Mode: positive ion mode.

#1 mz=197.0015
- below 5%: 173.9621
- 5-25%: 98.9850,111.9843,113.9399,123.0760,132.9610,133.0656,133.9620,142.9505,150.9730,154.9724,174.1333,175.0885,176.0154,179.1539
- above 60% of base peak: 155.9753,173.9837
Reads as inorganic or metal-containing ion. Eluted at 4.0 min.

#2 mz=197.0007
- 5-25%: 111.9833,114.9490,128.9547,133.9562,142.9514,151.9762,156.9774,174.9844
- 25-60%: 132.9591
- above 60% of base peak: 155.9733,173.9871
Reads as inorganic or metal-containing ion. Eluted at 4.1 min.

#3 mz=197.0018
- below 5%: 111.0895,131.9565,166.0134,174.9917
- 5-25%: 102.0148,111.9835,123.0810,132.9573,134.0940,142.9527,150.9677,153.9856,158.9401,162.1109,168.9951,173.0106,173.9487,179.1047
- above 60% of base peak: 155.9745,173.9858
Reads as inorganic or metal-containing ion. Eluted at 4.1 min.

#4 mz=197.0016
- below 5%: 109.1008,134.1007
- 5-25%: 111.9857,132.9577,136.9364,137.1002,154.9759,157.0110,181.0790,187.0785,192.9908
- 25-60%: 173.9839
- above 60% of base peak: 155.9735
Reads as inorganic or metal-containing ion. Eluted at 4.2 min.

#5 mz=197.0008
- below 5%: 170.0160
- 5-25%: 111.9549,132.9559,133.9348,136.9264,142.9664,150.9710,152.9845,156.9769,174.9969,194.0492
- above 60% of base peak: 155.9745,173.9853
Reads as inorganic or metal-containing ion. Eluted at 4.2 min.

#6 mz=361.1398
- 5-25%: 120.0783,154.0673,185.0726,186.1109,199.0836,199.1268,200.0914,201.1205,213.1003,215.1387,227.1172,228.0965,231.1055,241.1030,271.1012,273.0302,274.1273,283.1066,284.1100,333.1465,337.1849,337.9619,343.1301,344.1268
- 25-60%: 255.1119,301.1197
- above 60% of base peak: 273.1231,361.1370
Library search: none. No formula scored well. Precursor loses H2O to 343.1301, CO to 333.1465, C2H4O2 to 301.1197. Eluted at 4.3 min.

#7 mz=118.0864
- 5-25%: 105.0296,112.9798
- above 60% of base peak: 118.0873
Best ion formula, uncertain: C5H12NO2+. This scan alone may not settle the call. Eluted at 4.4 min.

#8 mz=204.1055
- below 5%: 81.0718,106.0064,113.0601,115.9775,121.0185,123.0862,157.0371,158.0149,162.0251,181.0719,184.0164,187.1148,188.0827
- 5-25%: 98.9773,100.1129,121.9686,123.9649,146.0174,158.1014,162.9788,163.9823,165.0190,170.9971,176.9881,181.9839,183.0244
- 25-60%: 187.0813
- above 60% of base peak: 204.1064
The ion is C9H18NO2S+. This scan alone may not settle the call. Eluted at 4.4 min.

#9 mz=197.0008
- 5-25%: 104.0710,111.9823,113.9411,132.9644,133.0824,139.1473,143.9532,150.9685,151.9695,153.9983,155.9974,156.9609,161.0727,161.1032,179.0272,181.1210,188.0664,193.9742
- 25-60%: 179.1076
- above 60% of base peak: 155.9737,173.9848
Reads as inorganic or metal-containing ion. This scan alone may not settle the call. Eluted at 4.4 min.

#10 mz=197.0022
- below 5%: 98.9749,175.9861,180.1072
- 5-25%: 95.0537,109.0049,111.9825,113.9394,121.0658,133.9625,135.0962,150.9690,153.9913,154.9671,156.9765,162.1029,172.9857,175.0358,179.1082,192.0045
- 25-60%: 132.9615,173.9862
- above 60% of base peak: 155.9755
Reads as inorganic or metal-containing ion. Eluted at 4.5 min.

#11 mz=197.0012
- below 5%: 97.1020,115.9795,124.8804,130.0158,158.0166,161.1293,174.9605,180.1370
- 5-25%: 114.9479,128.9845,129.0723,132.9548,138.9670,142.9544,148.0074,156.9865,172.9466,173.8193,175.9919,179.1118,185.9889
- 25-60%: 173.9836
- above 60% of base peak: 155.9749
Reads as inorganic or metal-containing ion. Eluted at 4.5 min.

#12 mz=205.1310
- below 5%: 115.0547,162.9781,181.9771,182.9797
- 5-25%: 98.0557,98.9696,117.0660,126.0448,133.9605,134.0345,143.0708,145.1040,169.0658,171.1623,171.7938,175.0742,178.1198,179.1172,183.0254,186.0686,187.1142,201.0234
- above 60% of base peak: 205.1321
Best ion formula, uncertain: C10H18N2NaO+. This ion alone may not settle the call. Eluted at 4.9 min.

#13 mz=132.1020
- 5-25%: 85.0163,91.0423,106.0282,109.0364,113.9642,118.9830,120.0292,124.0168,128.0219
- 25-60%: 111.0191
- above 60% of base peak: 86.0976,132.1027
Likely formula C6H13NO2 ([M+H]+, ion C6H14NO2+). Eluted at 5.2 min.

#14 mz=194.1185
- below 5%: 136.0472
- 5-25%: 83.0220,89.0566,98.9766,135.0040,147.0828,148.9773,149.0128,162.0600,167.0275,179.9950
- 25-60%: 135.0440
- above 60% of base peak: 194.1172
Best ion formula, uncertain: C11H16NO2+. This scan alone may not settle the call. Eluted at 6.6 min.

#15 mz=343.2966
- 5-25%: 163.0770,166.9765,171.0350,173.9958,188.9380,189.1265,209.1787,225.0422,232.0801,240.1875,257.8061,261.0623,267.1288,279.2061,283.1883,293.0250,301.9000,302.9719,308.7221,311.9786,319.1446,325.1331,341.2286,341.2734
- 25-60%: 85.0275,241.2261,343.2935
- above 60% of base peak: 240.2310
Best ion formula, uncertain: C19H39N2O3+. This scan alone may not settle the call. Eluted at 6.8 min.

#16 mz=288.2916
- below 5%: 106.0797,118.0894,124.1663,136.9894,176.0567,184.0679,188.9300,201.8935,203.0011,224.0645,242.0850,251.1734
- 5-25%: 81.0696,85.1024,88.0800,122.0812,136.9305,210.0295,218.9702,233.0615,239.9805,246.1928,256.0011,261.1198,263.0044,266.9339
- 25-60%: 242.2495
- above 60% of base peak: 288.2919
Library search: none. No formula scored well. Precursor loses C2H6O to 242.2495. Eluted at 6.9 min.

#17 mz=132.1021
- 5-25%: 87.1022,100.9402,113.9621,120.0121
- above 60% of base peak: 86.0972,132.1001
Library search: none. Formula candidates: C6H14NO2+, score 0.22. Precursor loses CH2O2 to 86.0972. Eluted at 6.9 min.

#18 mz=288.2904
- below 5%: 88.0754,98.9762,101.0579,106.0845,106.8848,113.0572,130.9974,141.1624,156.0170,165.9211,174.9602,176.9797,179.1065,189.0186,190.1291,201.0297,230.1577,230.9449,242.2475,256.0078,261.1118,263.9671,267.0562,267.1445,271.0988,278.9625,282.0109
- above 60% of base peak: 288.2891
Best ion formula, uncertain: C17H38NO2+. Eluted at 6.9 min.

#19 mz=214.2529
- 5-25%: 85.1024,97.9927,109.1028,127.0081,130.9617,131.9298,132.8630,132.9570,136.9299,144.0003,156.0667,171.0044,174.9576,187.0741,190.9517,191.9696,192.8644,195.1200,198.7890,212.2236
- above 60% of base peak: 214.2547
Best ion formula, uncertain: C14H32N+. Eluted at 7.2 min.

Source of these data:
Source: Mus musculus
Mass spectrometer: Bruker impact HD (Q-TOF)
Study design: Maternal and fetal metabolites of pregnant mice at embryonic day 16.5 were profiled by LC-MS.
Sample: time: embryonic day 16.5
Data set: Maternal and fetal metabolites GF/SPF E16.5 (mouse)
